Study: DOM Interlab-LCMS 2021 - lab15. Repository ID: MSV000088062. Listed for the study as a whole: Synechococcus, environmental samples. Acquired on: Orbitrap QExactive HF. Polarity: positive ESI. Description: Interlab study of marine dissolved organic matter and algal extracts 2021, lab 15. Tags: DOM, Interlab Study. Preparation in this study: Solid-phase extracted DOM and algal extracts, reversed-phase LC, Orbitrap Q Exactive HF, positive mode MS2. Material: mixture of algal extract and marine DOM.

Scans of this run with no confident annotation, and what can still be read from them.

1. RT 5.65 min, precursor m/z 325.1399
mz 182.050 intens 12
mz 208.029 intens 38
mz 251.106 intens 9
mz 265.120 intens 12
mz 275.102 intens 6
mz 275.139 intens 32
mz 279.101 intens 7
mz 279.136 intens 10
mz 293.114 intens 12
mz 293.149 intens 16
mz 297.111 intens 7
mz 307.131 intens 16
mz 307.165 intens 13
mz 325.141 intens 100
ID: Reads as metal adduct ion.

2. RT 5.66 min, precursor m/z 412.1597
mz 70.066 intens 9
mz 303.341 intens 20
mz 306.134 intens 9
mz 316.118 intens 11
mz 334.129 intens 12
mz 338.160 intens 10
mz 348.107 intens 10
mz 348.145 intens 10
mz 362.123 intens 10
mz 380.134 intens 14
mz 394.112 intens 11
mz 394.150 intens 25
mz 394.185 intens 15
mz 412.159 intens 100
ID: Precursor loses H2O to 394.150, CH4O to 380.134, CH2O2 + H2O to 348.145, C2H2O3 to 338.160. No formula scored well. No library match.

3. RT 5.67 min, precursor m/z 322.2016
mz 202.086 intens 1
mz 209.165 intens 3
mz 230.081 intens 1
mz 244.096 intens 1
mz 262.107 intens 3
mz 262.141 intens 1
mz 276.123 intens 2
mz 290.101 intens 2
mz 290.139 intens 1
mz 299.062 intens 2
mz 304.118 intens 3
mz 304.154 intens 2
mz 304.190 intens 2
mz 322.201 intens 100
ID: Best ion formula, uncertain: C18H28NO4+. The call may need more than this one scan.

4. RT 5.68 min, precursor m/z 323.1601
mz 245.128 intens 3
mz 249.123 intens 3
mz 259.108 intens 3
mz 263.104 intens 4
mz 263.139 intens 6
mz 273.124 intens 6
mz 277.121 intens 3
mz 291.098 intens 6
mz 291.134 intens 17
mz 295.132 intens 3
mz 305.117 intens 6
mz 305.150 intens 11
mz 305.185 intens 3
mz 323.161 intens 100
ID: Best ion formula, uncertain: C16H23N2O5+.
Assigned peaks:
  m/z 245.128 C14H17N2O2+
  m/z 249.123 C13H17N2O3+
  m/z 259.108 C14H15N2O3+
  m/z 263.104 C13H15N2O4+
  m/z 263.139 C14H19N2O3+
  m/z 273.124 C15H17N2O3+
  m/z 305.150 C16H21N2O4+
  m/z 323.161 C16H23N2O5+ (precursor)

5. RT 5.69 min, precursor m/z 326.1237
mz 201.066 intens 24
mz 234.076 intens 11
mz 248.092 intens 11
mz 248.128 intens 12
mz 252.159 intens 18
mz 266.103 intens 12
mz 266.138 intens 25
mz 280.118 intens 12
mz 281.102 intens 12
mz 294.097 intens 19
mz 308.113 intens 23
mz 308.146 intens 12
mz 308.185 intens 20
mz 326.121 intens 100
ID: Best ion formula, uncertain: C15H20NO7+.

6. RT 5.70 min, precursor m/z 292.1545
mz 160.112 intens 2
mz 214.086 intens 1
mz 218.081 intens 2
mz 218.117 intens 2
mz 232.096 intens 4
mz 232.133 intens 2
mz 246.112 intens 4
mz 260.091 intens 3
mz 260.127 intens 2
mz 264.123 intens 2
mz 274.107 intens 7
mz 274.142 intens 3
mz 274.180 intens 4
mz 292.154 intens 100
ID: Composition C16H22NO4+; not identified further. This scan alone may not settle the call.

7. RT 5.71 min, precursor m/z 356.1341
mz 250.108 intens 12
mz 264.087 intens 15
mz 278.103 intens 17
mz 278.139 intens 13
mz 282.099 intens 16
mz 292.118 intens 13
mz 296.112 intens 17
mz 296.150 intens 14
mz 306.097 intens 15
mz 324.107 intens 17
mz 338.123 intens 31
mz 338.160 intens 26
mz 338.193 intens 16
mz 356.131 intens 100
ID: Precursor loses H2O to 338.123, CH2O2 + H2O to 292.118. No formula scored well. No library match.

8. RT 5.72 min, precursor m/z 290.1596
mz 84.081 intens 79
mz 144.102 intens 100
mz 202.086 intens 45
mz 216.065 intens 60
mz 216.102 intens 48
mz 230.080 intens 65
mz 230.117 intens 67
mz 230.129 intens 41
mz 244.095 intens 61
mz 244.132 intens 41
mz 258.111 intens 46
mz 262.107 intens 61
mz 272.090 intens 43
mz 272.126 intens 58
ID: Precursor loses C6H10O4 to 144.102. Small ions: 144.102 C7H14NO2+, 84.081 C5H10N+. Possible markers: 84.081 (lysine or pipecolate immonium). No formula scored well. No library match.

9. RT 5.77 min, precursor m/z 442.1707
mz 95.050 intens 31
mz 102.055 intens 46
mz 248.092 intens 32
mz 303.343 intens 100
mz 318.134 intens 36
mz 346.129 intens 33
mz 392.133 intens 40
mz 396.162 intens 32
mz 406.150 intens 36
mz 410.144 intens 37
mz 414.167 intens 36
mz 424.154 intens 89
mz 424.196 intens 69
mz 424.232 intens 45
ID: Precursor loses 2 H2O to 406.150. Small ions: 102.055 C4H8NO2+, 95.050 C6H7O+. No formula scored well. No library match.

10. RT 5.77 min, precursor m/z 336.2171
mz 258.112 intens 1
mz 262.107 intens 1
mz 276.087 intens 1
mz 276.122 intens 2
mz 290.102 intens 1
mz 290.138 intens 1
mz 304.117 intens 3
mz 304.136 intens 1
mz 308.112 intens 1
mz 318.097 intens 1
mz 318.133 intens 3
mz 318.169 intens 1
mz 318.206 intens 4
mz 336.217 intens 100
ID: Best ion formula, uncertain: C19H30NO4+.

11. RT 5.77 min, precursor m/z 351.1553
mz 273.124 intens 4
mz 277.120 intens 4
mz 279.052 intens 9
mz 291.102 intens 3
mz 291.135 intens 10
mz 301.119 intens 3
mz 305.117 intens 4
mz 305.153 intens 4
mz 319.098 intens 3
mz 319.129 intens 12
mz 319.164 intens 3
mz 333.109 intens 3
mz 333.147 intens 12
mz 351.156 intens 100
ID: Reads as metal adduct ion.

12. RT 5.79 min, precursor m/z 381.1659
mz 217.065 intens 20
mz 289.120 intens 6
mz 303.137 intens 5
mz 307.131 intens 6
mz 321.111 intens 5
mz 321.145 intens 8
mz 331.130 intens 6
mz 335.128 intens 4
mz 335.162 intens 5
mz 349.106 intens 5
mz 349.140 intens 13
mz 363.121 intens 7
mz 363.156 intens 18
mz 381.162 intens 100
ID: Precursor loses H2O to 363.156, CH4O to 349.140, CH2O2 to 335.162, C2H4O2 to 321.145. No formula scored well. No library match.

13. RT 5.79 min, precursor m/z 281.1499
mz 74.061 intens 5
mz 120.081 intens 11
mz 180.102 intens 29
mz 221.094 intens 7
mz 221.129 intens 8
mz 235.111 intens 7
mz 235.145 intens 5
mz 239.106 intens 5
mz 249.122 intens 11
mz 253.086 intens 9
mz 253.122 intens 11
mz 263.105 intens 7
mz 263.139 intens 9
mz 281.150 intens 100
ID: C14H21N2O4+; most likely C14H20N2O4 as [M+H]+. No structure assigned. Class: Carboxylic acids and derivatives.
Assigned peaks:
  m/z 74.061 C3H8NO+
  m/z 120.081 C8H10N+
  m/z 180.102 C10H14NO2+
  m/z 221.094 C11H13N2O3+
  m/z 221.129 C12H17N2O2+
  m/z 235.145 C13H19N2O2+
  m/z 263.139 C14H19N2O3+
  m/z 281.150 C14H21N2O4+ (precursor)

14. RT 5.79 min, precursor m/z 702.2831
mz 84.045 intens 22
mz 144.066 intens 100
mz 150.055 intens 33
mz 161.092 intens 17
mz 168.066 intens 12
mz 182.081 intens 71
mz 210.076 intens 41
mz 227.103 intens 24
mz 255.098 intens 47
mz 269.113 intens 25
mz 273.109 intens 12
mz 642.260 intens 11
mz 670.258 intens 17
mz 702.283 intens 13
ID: Best ion formula, uncertain: C29H44N5O15+.
Assigned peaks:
  m/z 84.045 C4H6NO+
  m/z 144.066 C6H10NO3+
  m/z 150.055 C8H8NO2+
  m/z 161.092 C6H13N2O3+
  m/z 168.066 C8H10NO3+
  m/z 182.081 C9H12NO3+
  m/z 210.076 C10H12NO4+
  m/z 227.103 C10H15N2O4+
  m/z 255.098 C11H15N2O5+
  m/z 269.113 C12H17N2O5+
  m/z 273.109 C11H17N2O6+
  m/z 670.258 C28H40N5O14+
  m/z 702.283 C29H44N5O15+ (precursor)

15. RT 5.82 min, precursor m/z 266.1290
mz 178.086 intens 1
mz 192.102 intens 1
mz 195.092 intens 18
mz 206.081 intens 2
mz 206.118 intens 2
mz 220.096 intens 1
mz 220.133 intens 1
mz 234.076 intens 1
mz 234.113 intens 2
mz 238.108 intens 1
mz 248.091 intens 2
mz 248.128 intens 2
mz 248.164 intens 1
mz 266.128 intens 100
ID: Candidate ion formulas, none certain: C16H16N3O+ (score 0.19, explains 25%). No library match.
